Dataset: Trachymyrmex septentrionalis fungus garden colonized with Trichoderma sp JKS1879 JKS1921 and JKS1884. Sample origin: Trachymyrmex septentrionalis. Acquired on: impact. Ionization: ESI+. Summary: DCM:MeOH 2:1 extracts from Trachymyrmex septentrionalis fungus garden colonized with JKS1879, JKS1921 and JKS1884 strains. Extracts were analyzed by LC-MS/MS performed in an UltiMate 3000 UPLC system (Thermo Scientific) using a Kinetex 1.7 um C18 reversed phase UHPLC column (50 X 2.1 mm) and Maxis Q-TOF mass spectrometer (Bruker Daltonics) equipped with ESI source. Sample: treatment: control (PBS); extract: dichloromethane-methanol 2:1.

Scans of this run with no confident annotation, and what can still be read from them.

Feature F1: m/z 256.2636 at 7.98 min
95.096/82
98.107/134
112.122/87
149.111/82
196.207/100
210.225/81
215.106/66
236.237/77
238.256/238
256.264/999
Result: Ion formula probably C16H34NO+.

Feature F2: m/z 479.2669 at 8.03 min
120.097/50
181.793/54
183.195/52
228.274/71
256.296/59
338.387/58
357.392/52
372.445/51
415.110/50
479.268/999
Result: Ion formula probably C28H41NaO3P+. Another ion of the same compound would help confirm this.

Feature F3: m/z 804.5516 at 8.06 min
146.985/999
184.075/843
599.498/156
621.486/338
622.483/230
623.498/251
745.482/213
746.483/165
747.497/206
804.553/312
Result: Ion formula probably C44H80NNaO8P+. This scan alone may not settle the call. (p = 0.65).
Peaks:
  804.553 C44H80NNaO8P+ precursor
  747.497 C41H73NaO8P+ (loss of C3H7N)
  746.483 C40H70NNaO8P+ (loss of C4H10)
  745.482 C41H71NaO8P+ (loss of C3H9N)
  146.985 C4H4O4P+

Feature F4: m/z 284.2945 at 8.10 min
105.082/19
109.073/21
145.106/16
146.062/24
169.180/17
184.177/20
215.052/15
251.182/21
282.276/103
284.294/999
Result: Ion formula probably C18H38NO+.

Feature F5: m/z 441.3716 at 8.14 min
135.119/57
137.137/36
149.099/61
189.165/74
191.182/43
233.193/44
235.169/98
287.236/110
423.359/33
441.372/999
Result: Ion C30H49O2+, likely [M+H]+ of C30H48O2; structure open.

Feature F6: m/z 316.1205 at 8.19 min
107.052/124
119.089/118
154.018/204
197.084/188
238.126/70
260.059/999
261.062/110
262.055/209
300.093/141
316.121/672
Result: Likely Bumetrizole, Cc1cc(-n2nc3ccc(Cl)cc3n2)c(O)c(C(C)(C)C)c1 (C17H18ClN3O, [M+H]+). Likely class: Azoles. (p = 0.86).
Peaks:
  316.121 C17H19ClN3O+ precursor
  300.093 C16H15ClN3O+ (loss of CH4)
  260.059 C13H11ClN3O+ (loss of C4H8)
  197.084 C10H14ClN2+
  154.018 C6H5ClN3+
Ranked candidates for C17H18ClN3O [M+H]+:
  86% Bumetrizole, Cc1cc(-n2nc3ccc(Cl)cc3n2)c(O)c(C(C)(C)C)c1
  14% none of these

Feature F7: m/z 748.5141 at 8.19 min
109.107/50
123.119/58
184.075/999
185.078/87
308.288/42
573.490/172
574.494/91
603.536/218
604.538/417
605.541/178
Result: Ion formula probably C39H75NO10P+. (p = 0.52).
Peaks:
  604.538 C38H70NO4+
  574.494 C33H69NO4P+
  573.490 C37H65O4+
  184.075 C5H15NO4P+

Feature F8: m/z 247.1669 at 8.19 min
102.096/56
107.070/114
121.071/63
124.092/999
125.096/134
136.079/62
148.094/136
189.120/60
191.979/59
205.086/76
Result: Ion formula probably C12H19N6+. This scan alone may not settle the call. Some main peaks are unassigned, so the spectrum may be mixed.

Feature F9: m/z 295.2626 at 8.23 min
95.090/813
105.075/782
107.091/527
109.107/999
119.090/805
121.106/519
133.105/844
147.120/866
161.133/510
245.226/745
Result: Ion formula probably C19H35O2+. This scan alone may not settle the call. Some main peaks are unassigned, so the spectrum may be mixed.

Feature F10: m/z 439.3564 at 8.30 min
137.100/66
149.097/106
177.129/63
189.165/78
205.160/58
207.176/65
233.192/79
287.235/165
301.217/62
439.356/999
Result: Ion C30H47O2+, likely [M+H]+ of C30H46O2; structure open.

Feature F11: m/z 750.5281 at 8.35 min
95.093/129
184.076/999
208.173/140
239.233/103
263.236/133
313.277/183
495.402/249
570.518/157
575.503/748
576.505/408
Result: Ion formula probably C39H77NO10P+. Likely class: Glycerophospholipids. (p = 0.79).
Peaks:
  495.402 C30H56O3P+
  313.277 C19H37O3+

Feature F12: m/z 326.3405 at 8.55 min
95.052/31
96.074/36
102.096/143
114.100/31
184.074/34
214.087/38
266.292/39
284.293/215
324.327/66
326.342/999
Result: Ion formula C21H44NO+; adduct and structure open. This scan alone may not settle the call.

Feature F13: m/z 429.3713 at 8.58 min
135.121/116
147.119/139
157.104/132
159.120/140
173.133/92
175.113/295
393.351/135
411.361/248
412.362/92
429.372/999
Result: Ion formula C29H49O2+; adduct and structure open. This scan alone may not settle the call. (p = 0.97).
Peaks:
  429.372 C29H49O2+ precursor
  411.361 C29H47O+ (loss of H2O)
  393.351 C29H45+ (loss of 2 H2O)
  175.113 C12H15O+
  173.133 C13H17+
  147.119 C11H15+

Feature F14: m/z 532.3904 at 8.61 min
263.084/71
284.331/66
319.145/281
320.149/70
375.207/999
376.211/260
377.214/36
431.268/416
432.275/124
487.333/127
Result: Ion formula probably C32H55NO3P+. This scan alone may not settle the call.

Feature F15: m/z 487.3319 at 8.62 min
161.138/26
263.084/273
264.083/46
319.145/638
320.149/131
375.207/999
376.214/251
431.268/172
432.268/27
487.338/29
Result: Ion C30H48O3P+, likely [M+H]+ of C30H47O3P; structure open. Likely class: Benzene and substituted derivatives. This scan alone may not settle the call. (p = 0.76).
Peaks:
  487.338 C30H48O3P+ precursor
  375.207 C22H32O3P+
  319.145 C18H24O3P+
  263.084 C14H16O3P+
Ranked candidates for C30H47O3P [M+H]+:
  10% CCP(=O)(Oc1ccc(C(C)(C)C)cc1C(C)(C)C)Oc1ccc(C(C)(C)C)cc1C(C)(C)C (in silico)
  4% bis(2,4-ditert-butylphenyl) ethyl phosphite, CCOP(Oc1ccc(C(C)(C)C)cc1C(C)(C)C)Oc1ccc(C(C)(C)C)cc1C(C)(C)C
  3% bis(2,4-ditert-butyl-6-methylphenyl) hydrogen phosphite, Cc1cc(C(C)(C)C)cc(C(C)(C)C)c1OP(O)Oc1c(C)cc(C(C)(C)C)cc1C(C)(C)C
  83% none of these

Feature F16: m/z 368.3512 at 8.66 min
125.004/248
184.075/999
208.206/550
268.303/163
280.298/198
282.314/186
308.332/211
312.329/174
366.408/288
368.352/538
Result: Mass differences fit C2H4O2 to 308.332. Ranked ion formulas (unconfirmed): C23H46NO2+ 0.68. Top candidate: [M+H]+ of C23H45NO2. Under C23H46NO2+: fragment formulas: 312.329 C20H42NO+, 308.332 C21H42N+, 268.303 C18H38N+, 208.206 C14H26N+. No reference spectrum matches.

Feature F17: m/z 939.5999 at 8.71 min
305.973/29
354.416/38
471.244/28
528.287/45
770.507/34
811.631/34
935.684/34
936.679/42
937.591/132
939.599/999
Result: Ion formula probably C56H84NaO10+. Another ion of the same compound would help confirm this. (p = 0.74)

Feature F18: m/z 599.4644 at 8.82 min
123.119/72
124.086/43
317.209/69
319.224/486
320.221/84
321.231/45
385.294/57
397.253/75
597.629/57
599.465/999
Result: Ion C36H64NaO5+, likely [M+Na]+ of C36H64O5; structure open. This scan alone may not settle the call. (p = 0.71).
Peaks:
  599.465 C36H64NaO5+ precursor
  319.224 C18H32NaO3+
  317.209 C18H30NaO3+
  123.119 C9H15+

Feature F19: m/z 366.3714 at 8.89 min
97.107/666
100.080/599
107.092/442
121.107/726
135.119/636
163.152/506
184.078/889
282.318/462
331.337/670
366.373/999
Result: Ion formula probably C24H48NO+. Some main peaks are unassigned, so the spectrum may be mixed.

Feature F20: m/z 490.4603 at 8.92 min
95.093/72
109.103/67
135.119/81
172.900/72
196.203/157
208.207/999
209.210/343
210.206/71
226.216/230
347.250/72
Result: Ion formula C32H60NO2+; adduct and structure open. Likely class: Sphingolipids. (p = 0.96).
Peaks:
  226.216 C14H28NO+
  208.207 C14H26N+
  135.119 C10H15+
  109.103 C8H13+

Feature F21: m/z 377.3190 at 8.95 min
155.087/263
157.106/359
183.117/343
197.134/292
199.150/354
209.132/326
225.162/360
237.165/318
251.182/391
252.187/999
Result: Ion formula probably C28H41+. (p = 0.73).
Peaks:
  251.182 C19H23+
  237.165 C18H21+
  199.150 C15H19+
  197.134 C15H17+
  183.117 C14H15+
  155.087 C12H11+
Ranked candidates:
  8% CC(C)C(C)C=CC(C)C1CC=C2C3=C(CCC21C)C1(C)CCC(O)CC1=CC3 as [M+H-H2O]+
  7% CC(C)C(C)C=CC(C)C1CCC2C3=CC=C4C=CCCC4(C)C3=CCC21C as [M+H]+
  85% none of these

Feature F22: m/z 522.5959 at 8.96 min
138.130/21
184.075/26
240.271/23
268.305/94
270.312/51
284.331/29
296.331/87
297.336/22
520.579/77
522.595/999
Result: Ion formula probably C36H76N+.

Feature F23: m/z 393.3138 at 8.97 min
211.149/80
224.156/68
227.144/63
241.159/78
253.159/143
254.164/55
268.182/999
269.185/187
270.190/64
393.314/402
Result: Ion formula probably C28H41O+. This scan alone may not settle the call. (p = 0.83).
Peaks:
  393.314 C28H41O+ precursor
  253.159 C18H21O+
  241.159 C17H21O+
  227.144 C16H19O+
  211.149 C16H19+
Ranked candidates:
  18% Ergosta-4,6,8(14),22-tetraen-3-one, CC(C)C(C)C=CC(C)C1CCC2=C3C=CC4=CC(=O)CCC4(C)C3CCC21C as [M+H]+
  15% Ergosterol peroxide, CC(C)C(C)C=CC(C)C1CCC2C1(C)CCC1C23C=CC2(CC(O)CCC12C)OO3 as [M+H-2H2O]+
  67% none of these

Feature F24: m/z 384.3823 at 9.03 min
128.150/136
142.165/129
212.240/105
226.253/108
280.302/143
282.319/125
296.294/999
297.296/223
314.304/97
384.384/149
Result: Ion formula probably C24H50NO2+. (p = 0.80).
Peaks:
  384.384 C24H50NO2+ precursor
  296.294 C19H38NO+ (loss of C5H12O)
  282.319 C19H40N+
  280.302 C19H38N+
  226.253 C15H32N+
  212.240 C14H30N+

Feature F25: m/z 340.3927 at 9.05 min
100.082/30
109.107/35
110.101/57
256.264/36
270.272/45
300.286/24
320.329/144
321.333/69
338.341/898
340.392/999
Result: Ion formula probably C23H50N+. This scan alone may not settle the call.

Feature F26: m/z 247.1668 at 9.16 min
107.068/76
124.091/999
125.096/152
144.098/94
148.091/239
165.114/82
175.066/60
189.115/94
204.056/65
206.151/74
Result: Ion formula probably C12H19N6+. This scan alone may not settle the call. Some main peaks are unassigned, so the spectrum may be mixed.

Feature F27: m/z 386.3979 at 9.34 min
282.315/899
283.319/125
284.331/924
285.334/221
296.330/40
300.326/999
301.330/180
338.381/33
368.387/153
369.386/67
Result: Ion C24H52NO2+, likely [M+H]+ of C24H51NO2; structure open. (p = 0.72).
Peaks:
  300.326 C19H42NO+ (loss of C5H10O)
  296.330 C20H42N+ (loss of C4H10O2)
  284.331 C19H42N+
  282.315 C19H40N+

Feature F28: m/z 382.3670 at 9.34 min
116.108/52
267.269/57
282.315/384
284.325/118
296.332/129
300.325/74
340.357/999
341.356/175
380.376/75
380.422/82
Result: Ion C24H48NO2+, likely [M+H]+ of C24H47NO2; structure open. (p = 0.87).
Peaks:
  340.357 C22H46NO+ (loss of C2H2O)
  300.325 C19H42NO+ (loss of C5H6O)
  296.332 C20H42N+ (loss of C4H6O2)
  282.315 C19H40N+
  267.269 C18H35O+
  116.108 C6H14NO+

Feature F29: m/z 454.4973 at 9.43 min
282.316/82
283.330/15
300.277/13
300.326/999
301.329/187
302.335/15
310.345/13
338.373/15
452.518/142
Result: Ion formula probably C30H64NO+. (p = 0.81).
Peaks:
  300.326 C19H42NO+
  282.316 C19H40N+

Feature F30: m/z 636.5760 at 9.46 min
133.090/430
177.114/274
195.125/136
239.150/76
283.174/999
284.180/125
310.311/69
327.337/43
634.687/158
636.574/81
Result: Ion formula probably C36H78NO7+. Another ion of the same compound would help confirm this.
